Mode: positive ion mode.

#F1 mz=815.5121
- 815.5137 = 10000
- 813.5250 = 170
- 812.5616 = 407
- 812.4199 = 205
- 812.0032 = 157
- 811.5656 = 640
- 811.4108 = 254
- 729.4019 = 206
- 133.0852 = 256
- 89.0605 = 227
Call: Ion formula probably C41H76NaO14+. Another ion of the same compound would help confirm this. RT = 6.3 min

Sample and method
Organism: Homo sapiens
Acquired on: maXis
Study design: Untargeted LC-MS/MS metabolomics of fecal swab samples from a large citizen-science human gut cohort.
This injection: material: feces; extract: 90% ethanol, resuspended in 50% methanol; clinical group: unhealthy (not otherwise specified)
Title: AmericanGut3K dataset
